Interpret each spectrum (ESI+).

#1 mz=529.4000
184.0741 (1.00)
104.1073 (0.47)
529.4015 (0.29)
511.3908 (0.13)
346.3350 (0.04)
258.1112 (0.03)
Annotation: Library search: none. No formula scored well. Losses from the precursor: H2O to 511.3908. Low-mass fragments fit 104.1073 C5H14NO+. Possible markers: 104.1073 (choline). tR 461 s.

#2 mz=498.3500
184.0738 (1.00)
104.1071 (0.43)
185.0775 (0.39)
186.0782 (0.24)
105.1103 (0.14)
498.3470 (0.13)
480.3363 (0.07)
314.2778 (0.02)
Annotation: Best ion formula, uncertain: C24H51NO7P+. The selected precursor is its M+2 isotope peak. Estimated probability 0.71. tR 458 s.

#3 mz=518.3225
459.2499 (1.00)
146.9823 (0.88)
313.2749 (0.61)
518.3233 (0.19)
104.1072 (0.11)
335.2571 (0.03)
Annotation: Tentatively the lipid LPC 16:0 (C24H50NO7P, [M+Na]+). Estimated probability 0.64. tR 443 s.
Assigned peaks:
104.1072: C5H14NO+
146.9823: C2H5NaO4P+
313.2749: C19H37O3+
459.2499: C21H41NaO7P+ (loss of C3H9N)
518.3233: C24H50NNaO7P+ (precursor)

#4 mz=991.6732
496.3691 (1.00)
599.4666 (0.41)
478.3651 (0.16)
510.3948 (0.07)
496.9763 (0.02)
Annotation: Ion formula C48H101N2O14P2+; adduct and structure open. This scan alone may not settle the call. Estimated probability 0.97. tR 458 s.
Assigned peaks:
478.3651: C25H53NO5P+

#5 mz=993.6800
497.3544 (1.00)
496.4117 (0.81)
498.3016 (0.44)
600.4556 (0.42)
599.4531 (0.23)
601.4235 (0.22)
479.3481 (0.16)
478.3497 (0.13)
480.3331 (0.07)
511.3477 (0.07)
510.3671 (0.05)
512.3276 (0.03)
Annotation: Best ion formula, uncertain: C48H101N2O14P2+. The selected precursor is its M+2 isotope peak. Estimated probability 0.85. tR 452 s.

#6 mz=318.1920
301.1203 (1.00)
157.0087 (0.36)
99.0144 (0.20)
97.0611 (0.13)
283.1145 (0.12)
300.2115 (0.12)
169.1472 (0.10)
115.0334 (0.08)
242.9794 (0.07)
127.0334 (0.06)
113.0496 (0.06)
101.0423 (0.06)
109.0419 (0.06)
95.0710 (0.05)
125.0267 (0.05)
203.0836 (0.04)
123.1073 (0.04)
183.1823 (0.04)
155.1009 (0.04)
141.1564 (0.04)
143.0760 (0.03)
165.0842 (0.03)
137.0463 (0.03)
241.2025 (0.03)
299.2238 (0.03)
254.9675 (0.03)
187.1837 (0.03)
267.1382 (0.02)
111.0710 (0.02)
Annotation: Ion formula C15H28NO6+; adduct and structure open. This scan alone may not settle the call. Some main peaks are unassigned, so the spectrum may be mixed. tR 445 s.

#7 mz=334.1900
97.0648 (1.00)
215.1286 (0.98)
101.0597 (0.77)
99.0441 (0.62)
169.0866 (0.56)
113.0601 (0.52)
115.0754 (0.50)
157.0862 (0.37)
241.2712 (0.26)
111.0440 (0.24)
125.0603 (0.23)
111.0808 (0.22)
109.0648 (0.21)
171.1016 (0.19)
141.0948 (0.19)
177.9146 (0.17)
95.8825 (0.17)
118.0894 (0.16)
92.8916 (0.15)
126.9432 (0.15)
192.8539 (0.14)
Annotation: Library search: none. No formula scored well. Low-mass fragments fit 157.0862 C8H13O3+, 125.0603 C7H9O2+, 113.0601 C6H9O2+, 111.0808 C7H11O+. tR 441 s.

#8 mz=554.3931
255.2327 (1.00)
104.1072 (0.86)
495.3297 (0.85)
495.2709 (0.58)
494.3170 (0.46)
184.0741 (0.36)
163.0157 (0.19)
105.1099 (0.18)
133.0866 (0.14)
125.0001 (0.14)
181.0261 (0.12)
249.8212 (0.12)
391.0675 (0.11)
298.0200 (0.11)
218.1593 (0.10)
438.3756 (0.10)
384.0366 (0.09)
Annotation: Best ion formula, uncertain: C26H57N3O7P+. This scan alone may not settle the call. Estimated probability 0.71. tR 461 s.
Assigned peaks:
104.1072: C5H14NO+
125.0001: C2H6O4P+
163.0157: C5H8O4P+
181.0261: C5H10O5P+
184.0741: C5H15NO4P+
255.2327: C16H31O2+

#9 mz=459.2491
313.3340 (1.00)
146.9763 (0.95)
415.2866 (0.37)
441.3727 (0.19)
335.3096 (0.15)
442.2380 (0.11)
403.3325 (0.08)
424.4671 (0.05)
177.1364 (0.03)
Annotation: Best ion formula, uncertain: C21H41NaO7P+. This scan alone may not settle the call. tR 459 s.

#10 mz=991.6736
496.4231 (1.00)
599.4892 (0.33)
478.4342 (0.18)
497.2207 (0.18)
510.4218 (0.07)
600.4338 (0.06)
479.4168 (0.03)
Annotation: Ion formula C48H101N2O14P2+; adduct and structure open. This scan alone may not settle the call. Estimated probability 0.96. tR 450 s.
Assigned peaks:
600.4338: C29H62NO11+

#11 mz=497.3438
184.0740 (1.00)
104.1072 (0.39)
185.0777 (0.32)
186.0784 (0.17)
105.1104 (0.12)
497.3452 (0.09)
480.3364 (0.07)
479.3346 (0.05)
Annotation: Ion formula C24H51NO7P+; adduct and structure open. The selected precursor is its M+1 isotope peak. Estimated probability 0.96. tR 449 s.

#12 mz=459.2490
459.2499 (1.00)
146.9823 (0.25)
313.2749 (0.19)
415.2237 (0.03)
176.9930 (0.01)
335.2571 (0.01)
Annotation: Tentatively C=COP(=O)(O)OCC(O)COC(=O)CCCCCCCCCCCCCCC or a related isomer (C21H41O7P, [M+Na]+). Estimated probability 0.51. tR 450 s.
Assigned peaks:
146.9823: C2H5NaO4P+
313.2749: C19H37O3+ (loss of C2H4NaO4P)
459.2499: C21H41NaO7P+ (precursor)
Ranked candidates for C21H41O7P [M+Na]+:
C=COP(=O)(O)OCC(O)COC(=O)CCCCCCCCCCCCCCC (25%)
CCCCCCCCCCCCCCCC(=O)OCC(O)COP1(=O)OCCO1 (in silico) (10%)
something else (65%)

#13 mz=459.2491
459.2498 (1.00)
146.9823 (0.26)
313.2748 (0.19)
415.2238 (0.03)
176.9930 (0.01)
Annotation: Tentatively C=COP(=O)(O)OCC(O)COC(=O)CCCCCCCCCCCCCCC or a related isomer (C21H41O7P, [M+Na]+). Estimated probability 0.51. tR 459 s.
Assigned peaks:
146.9823: C2H5NaO4P+
313.2748: C19H37O3+ (loss of C2H4NaO4P)
459.2498: C21H41NaO7P+ (precursor)
Ranked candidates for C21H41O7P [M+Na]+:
C=COP(=O)(O)OCC(O)COC(=O)CCCCCCCCCCCCCCC (25%)
CCCCCCCCCCCCCCCC(=O)OCC(O)COP1(=O)OCCO1 (in silico) (10%)
something else (65%)

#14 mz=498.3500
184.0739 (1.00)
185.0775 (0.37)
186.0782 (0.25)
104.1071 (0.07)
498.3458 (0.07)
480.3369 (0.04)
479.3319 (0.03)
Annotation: Best ion formula, uncertain: C24H51NO7P+. The selected precursor is its M+2 isotope peak. Estimated probability 0.79. tR 434 s.

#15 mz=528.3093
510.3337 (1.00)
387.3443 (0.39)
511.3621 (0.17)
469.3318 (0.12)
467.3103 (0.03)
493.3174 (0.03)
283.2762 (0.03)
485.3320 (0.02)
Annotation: Ion formula C27H47NO7P+; adduct and structure open. This scan alone may not settle the call. Some main peaks are unassigned, so the spectrum may be mixed. tR 431 s.

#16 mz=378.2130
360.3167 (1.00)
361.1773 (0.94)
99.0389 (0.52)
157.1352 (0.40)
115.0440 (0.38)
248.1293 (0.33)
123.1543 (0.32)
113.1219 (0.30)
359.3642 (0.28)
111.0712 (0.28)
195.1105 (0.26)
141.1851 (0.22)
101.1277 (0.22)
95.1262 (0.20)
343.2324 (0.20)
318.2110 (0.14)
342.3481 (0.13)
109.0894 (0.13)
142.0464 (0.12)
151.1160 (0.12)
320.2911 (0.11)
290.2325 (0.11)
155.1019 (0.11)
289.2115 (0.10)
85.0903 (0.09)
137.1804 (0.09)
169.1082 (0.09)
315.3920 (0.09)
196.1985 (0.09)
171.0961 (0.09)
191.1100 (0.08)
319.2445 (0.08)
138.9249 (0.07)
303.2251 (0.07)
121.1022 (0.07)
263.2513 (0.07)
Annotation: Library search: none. No formula scored well. Low-mass fragments fit 169.1082 C7H13N4O+, 121.1022 C9H13+. tR 440 s.

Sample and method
Acquired on: LTQ Velos ETD
Preparation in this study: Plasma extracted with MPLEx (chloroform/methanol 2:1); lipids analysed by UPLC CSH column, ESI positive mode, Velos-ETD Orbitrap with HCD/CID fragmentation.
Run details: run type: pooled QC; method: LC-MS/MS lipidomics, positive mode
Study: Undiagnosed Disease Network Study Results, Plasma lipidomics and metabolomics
